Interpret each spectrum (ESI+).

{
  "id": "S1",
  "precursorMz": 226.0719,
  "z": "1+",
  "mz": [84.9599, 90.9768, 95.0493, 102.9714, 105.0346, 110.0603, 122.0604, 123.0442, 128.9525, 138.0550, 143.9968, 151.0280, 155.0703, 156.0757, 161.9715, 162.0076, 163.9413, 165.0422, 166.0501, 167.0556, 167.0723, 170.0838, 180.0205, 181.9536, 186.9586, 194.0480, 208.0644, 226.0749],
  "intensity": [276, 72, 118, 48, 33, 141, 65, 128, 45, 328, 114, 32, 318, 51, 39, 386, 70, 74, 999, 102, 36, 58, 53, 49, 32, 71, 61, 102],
  "ann": ["", "", "C6H7O+", "", "", "C6H8NO+", "C7H8NO+", "C7H7O2+", "", "C7H8NO2+", "", "", "C8H11O3+", "", "", "", "", "", "C8H8NO3+", "", "", "", "", "", "", "", "", ""]
}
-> Ion C10H12NO5+, likely [M+H]+ of C10H11NO5; structure open. Confidence 0.80. RT 157 s.

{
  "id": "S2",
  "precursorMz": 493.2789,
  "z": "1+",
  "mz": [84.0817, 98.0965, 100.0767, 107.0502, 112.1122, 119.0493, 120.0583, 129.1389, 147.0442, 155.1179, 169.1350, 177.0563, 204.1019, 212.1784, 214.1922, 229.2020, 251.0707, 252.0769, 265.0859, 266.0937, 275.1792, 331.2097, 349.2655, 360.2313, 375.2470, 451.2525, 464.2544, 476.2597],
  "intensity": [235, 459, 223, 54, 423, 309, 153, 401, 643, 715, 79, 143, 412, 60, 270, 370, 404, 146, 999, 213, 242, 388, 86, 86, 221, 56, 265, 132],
  "ann": ["C5H10N+", "C6H12N+", "C5H10NO+", "C7H7O+", "C7H14N+", "C8H7O+", "", "C7H17N2+", "C9H7O2+", "C8H15N2O+", "", "", "C12H14NO2+", "", "C11H24N3O+", "C11H25N4O+", "C16H11O3+", "", "C17H13O3+", "C17H14O3+•", "C21H23+", "", "", "", "", "", "C27H34N3O4+", ""]
}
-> Best ion formula, uncertain: C28H37N4O4+. A better scan would help confirm this. Confidence 0.51. RT 147 s.
Candidates for C28H36N4O4 [M+H]+, with the chance of each: 17% O=C1C2c3cc(ccc3OC2c2ccc(O)cc2)C2CC(O)=NCCCN1CCCCNCCCN2; 5% O=C1CC2NCCCNCCCCN(CCCN1)C(=O)C=Cc1ccc(O)c(c1)Oc1ccc2cc1; 3% O=C1CC2NCCCNCCCCN(CCCN1)C(=O)C1c3c(cccc32)OC1c1ccc(O)cc1; 75% something else

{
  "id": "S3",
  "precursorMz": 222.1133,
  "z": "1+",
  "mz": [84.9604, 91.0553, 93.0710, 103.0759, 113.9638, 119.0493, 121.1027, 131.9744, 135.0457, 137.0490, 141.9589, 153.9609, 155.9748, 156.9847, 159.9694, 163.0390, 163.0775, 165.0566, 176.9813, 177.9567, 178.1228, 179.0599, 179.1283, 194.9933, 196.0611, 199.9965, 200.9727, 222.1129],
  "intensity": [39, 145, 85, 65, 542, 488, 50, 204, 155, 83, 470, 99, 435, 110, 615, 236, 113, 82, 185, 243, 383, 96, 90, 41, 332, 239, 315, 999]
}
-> Composition C12H16NO3+; not identified further. A better scan would help confirm this. Much of the strong signal is not assigned to this ion. RT 159 s.

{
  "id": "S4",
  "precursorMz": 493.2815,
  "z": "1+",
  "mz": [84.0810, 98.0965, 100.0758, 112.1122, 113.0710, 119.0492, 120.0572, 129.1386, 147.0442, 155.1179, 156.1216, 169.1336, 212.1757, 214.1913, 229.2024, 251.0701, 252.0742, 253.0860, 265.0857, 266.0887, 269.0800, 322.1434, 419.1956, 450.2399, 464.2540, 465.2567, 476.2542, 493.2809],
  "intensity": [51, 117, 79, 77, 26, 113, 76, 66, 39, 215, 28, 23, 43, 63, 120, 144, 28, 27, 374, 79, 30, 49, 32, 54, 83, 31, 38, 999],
  "ann": ["C5H10N+", "C6H12N+", "C5H10NO+", "C7H14N+", "C5H9N2O+", "C8H7O+", "C8H8O+•", "C7H17N2+", "C9H7O2+", "C8H15N2O+", "", "C9H17N2O+", "C11H22N3O+", "C11H24N3O+", "C11H25N4O+", "C16H11O3+", "", "C16H13O3+", "C17H13O3+", "", "", "C20H20NO3+", "C25H27N2O4+", "C26H32N3O4+", "C27H34N3O4+", "", "C28H34N3O4+", "precursor"]
}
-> [M+H]+ of C28H36N4O4; a weak lead is O=C1C2c3cc(ccc3OC2c2ccc(O)cc2)C2CC(O)=NCCCN1CCCCNCCCN2 or something close to it. Confidence 0.51. RT 139 s.
Candidates for C28H36N4O4 [M+H]+, with the chance of each: 35% O=C1C2c3cc(ccc3OC2c2ccc(O)cc2)C2CC(O)=NCCCN1CCCCNCCCN2; 12% O=C1CC2NCCCNCCCCN(CCCN1)C(=O)C=Cc1ccc(O)c(c1)Oc1ccc2cc1; 11% O=C1CC2NCCCNCCCCN(CCCN1)C(=O)C1c3c(cccc32)OC1c1ccc(O)cc1; 6% O=C1CC2NCCCCNCCCN(CCCN1)C(=O)C1c3cc2ccc3OC1c1ccc(O)cc1; 36% something else

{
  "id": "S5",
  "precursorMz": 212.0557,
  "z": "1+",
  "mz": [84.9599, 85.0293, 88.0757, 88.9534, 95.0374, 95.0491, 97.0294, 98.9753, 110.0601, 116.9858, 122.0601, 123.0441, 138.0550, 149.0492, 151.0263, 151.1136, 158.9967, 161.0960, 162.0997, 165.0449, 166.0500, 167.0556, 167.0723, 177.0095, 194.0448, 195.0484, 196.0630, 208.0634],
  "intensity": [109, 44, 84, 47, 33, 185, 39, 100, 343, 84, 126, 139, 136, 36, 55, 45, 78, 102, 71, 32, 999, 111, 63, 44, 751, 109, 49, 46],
  "ann": ["", "C4H5O2+", "", "", "", "C6H7O+", "", "", "C6H8NO+", "", "C7H8NO+", "C7H7O2+", "C7H8NO2+", "", "", "", "", "", "", "", "C8H8NO3+", "", "", "", "C9H8NO4+", "", "", ""]
}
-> Tentatively DIMBOA, COc1ccc2c(c1)OC(O)C(=O)N2O (C9H9NO5, [M+H]+). Confidence 0.55. RT 140 s.
Candidates for C9H9NO5 [M+H]+, with the chance of each: 55% DIMBOA, COc1ccc2c(c1)OC(O)C(=O)N2O; 4% N-hydroxy-N-(2-hydroxy-4-methoxyphenyl)-2-oxoacetamide, COc1ccc(N(O)C(=O)C=O)c(O)c1; 41% something else

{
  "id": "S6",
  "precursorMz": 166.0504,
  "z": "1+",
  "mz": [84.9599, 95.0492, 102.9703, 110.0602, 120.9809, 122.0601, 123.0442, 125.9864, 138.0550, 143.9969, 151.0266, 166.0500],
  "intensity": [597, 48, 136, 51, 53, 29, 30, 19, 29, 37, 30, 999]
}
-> Best ion formula, uncertain: C8H8NO3+. May be an in-source fragment. RT 158 s.

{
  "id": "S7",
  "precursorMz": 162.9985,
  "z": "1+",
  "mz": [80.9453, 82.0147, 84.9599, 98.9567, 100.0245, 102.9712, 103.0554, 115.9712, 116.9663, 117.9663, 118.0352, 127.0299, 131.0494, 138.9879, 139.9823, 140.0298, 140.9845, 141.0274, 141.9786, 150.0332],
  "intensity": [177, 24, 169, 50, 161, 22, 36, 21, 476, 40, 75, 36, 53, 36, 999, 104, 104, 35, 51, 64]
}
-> Likely inorganic or metal-containing ion. Confidence 0.80. RT 162 s.

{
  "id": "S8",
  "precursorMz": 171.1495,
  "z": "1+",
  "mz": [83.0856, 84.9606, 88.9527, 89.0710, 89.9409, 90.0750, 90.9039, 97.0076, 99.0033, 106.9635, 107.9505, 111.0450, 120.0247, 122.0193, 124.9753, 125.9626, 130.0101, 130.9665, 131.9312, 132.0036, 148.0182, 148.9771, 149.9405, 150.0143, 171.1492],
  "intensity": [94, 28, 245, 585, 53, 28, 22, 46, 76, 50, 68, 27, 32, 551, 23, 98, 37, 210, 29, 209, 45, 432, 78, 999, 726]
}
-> Best ion formula, uncertain: C9H19N2O+. This ion alone may not settle the call. Much of the strong signal is not assigned to this ion. RT 147 s.

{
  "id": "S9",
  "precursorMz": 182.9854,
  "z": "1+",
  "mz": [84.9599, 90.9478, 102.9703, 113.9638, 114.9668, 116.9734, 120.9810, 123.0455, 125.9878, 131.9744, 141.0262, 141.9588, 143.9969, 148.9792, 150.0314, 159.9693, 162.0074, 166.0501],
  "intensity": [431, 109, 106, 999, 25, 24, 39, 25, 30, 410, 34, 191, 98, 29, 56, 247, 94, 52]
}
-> Likely inorganic or metal-containing ion. Confidence 0.80. RT 150 s.

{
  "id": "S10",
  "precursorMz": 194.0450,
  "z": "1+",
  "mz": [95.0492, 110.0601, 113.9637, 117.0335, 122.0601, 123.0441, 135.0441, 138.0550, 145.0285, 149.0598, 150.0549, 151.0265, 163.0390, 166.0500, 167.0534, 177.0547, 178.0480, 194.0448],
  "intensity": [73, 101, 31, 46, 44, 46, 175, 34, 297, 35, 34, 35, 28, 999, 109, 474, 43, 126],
  "ann": ["C6H7O+", "C6H8NO+", "", "C8H5O+", "C7H8NO+", "C7H7O2+", "C8H7O2+", "", "", "", "", "", "", "C8H8NO3+", "", "", "", "precursor"]
}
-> Composition C9H8NO4+; not identified further. Confidence 1.00. RT 147 s.
Candidates, with the chance of each: 30% DIMBOA, COc1ccc2c(c1)OC(O)C(=O)N2O as [M+H-H2O]+; 5% 6-methoxy-2-oxo-1,3-benzoxazole-3-carbaldehyde, COc1ccc2c(c1)oc(=O)n2C=O as [M+H]+; 65% something else

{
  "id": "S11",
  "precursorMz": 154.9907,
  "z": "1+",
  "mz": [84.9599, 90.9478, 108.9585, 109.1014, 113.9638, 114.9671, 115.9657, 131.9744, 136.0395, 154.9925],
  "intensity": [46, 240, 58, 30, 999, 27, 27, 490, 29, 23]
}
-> Likely inorganic or metal-containing ion. Confidence 0.80. RT 161 s.

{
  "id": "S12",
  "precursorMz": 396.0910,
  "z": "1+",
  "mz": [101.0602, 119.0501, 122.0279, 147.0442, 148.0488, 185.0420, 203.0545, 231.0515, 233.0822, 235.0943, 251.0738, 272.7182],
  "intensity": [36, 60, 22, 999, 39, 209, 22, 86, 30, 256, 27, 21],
  "ann": ["", "C8H7O+", "", "C9H7O2+", "", "C6H10NaO5+", "", "", "", "C11H16NaO4+", "", ""]
}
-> [M+Na]+ of C15H19NO10; a weak lead is DIMBOA + O-Hex, COc1ccc2c(c1)OC(OC1OC(CO)C(O)C(O)C1O)C(=O)N2O or something close to it. A better scan would help confirm this. Confidence 0.62. RT 137 s.
Candidates for C15H19NO10 [M+Na]+, with the chance of each: 62% DIMBOA + O-Hex, COc1ccc2c(c1)OC(OC1OC(CO)C(O)C(O)C1O)C(=O)N2O; 38% something else

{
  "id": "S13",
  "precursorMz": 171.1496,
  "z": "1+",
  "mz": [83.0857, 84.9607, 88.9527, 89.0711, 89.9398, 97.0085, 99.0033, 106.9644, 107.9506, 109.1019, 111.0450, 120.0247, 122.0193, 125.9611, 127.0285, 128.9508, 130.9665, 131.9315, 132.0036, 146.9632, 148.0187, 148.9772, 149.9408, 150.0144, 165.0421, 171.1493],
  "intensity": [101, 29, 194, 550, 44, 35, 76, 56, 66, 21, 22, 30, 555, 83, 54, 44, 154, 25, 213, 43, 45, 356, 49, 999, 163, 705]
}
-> Best ion formula, uncertain: C9H19N2O+. The call may need more than this one scan. Much of the strong signal is not assigned to this ion. RT 157 s.

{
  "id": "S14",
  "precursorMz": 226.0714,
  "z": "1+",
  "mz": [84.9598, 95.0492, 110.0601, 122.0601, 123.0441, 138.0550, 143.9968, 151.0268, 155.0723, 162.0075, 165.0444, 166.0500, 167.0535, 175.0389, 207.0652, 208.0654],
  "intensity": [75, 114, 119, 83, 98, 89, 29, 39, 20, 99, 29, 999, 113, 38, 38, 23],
  "ann": ["", "C6H7O+", "C6H8NO+", "C7H8NO+", "C7H7O2+", "C7H8NO2+", "", "", "", "", "", "C8H8NO3+", "", "", "", ""]
}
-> Tentatively HDMBOA, COc1ccc2c(c1)OC(O)C(=O)N2OC (C10H11NO5, [M+H]+). Confidence 0.64. RT 148 s.
Candidates for C10H11NO5 [M+H]+, with the chance of each: 64% HDMBOA, COc1ccc2c(c1)OC(O)C(=O)N2OC; 4% 4-hydroxy-2,7-dimethoxy-1,4-benzoxazin-3-one, COc1ccc2c(c1)OC(OC)C(=O)N2O; 3% COC(=O)C(=O)Nc1cc(OC)ccc1O (in silico); 29% something else

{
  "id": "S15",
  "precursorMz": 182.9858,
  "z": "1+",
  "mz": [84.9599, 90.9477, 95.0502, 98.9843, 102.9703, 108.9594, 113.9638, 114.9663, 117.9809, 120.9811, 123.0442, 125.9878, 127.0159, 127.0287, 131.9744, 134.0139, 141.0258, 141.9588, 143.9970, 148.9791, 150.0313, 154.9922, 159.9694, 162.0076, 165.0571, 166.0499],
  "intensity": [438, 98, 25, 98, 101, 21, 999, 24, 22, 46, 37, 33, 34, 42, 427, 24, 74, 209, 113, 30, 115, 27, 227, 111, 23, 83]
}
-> Likely inorganic or metal-containing ion. Confidence 0.80. RT 162 s.

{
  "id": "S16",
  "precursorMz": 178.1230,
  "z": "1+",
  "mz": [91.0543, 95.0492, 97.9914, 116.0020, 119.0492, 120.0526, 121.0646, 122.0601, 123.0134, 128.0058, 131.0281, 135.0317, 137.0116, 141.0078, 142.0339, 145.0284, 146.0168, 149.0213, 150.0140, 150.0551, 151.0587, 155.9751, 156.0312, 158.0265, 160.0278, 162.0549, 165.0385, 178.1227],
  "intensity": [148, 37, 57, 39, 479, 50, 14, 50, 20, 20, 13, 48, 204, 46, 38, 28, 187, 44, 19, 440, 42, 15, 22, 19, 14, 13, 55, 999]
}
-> Ion C11H16NO+, likely [M+H]+ of C11H15NO; structure open. RT 150 s.

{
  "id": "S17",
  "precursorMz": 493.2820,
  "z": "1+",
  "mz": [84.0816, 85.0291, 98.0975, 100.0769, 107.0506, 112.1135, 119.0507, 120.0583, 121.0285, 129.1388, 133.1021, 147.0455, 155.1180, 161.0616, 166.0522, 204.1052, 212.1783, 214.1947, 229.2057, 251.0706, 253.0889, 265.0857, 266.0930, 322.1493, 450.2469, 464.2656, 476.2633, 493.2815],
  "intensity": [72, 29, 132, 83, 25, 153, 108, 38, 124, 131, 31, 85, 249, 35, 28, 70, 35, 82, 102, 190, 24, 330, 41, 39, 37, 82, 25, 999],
  "ann": ["C5H10N+", "C4H5O2+", "", "", "", "", "", "", "C7H5O2+", "C7H17N2+", "C10H13+", "", "C8H15N2O+", "", "", "", "", "", "", "C16H11O3+", "", "C17H13O3+", "C15H12N3O2+", "", "", "", "", "precursor"]
}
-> [M+H]+ of C28H36N4O4; a weak lead is O=C1C2c3cc(ccc3OC2c2ccc(O)cc2)C2CC(O)=NCCCN1CCCCNCCCN2 or something close to it. Likely class: 2-arylbenzofuran flavonoids. A better scan would help confirm this. Confidence 0.51. RT 156 s.
Candidates for C28H36N4O4 [M+H]+, with the chance of each: 30% O=C1C2c3cc(ccc3OC2c2ccc(O)cc2)C2CC(O)=NCCCN1CCCCNCCCN2; 7% O=C1CC2NCCCCNCCCN(CCCN1)C(=O)C1c3cc2ccc3OC1c1ccc(O)cc1; 6% O=C1CC2NCCCNCCCCN(CCCN1)C(=O)C=Cc1ccc(O)c(c1)Oc1ccc2cc1; 5% O=C1CC2NCCCNCCCCN(CCCN1)C(=O)C1c3c(cccc32)OC1c1ccc(O)cc1; 52% something else

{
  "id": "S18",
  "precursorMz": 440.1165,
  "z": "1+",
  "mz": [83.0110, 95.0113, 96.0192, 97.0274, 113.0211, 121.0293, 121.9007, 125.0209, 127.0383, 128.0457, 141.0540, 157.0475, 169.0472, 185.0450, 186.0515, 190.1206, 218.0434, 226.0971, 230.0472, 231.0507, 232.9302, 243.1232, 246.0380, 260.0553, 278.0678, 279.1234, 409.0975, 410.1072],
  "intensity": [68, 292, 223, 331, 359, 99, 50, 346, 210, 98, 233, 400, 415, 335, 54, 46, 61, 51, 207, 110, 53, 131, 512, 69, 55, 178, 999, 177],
  "ann": ["C2H4NaO2+", "C3H4NaO2+", "", "", "C3H6NaO3+", "C7H5O2+", "", "C4H6NaO3+", "C6H7O3+", "", "C7H9O3+", "C5H10NaO4+", "C6H10NaO4+", "C8H9O5+", "", "C10H17NNaO+", "C9H9NNaO4+", "", "", "C9H11O7+", "", "C12H19O5+", "C10H9NNaO5+", "", "", "C15H19O5+", "C16H20NNaO10+•", "C16H21NNaO10+"]
}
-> Ion C17H23NNaO11+, likely [M+Na]+ of C17H23NO11; structure open. Confidence 0.75. RT 149 s.
Candidates for C17H23NO11 [M+Na]+, with the chance of each: 44% HDM2BOA-glucoside, COc1ccc2c(c1OC)OC(OC1OC(CO)C(O)C(O)C1O)C(=O)N2OC; 56% something else

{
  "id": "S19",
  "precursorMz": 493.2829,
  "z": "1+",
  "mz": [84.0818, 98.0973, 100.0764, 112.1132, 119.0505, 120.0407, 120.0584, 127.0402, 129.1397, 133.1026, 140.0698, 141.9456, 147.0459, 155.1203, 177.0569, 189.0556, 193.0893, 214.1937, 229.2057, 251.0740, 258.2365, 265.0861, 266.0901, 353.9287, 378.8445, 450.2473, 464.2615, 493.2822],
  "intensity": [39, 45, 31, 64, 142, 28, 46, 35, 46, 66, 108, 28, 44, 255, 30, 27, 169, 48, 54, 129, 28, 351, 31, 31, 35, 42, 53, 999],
  "ann": ["", "C6H12N+", "C5H10NO+", "", "", "", "", "", "C7H17N2+", "", "C7H10NO2+", "", "", "", "", "C11H9O3+", "C14H11N+•", "", "", "", "", "C17H13O3+", "", "", "", "", "", "precursor"]
}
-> Ion C28H37N4O4+, likely [M+H]+ of C28H36N4O4; structure open. A better scan would help confirm this. Confidence 0.85. RT 162 s.
Candidates for C28H36N4O4 [M+H]+, with the chance of each: 28% O=C1C2c3cc(ccc3OC2c2ccc(O)cc2)C2CC(O)=NCCCN1CCCCNCCCN2; 10% O=C1CC2NCCCNCCCCN(CCCN1)C(=O)C=Cc1ccc(O)c(c1)Oc1ccc2cc1; 9% O=C1CC2NCCCNCCCCN(CCCN1)C(=O)C1c3c(cccc32)OC1c1ccc(O)cc1; 5% O=C1CC2NCCCCNCCCN(CCCN1)C(=O)C1c3cc2ccc3OC1c1ccc(O)cc1; 48% something else

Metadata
Species: Zea mays
MS platform: Q-Exactive
Preparation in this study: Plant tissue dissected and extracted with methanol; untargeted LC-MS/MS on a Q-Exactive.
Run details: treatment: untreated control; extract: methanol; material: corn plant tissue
Data set: Corn-Bacillus Interaction V
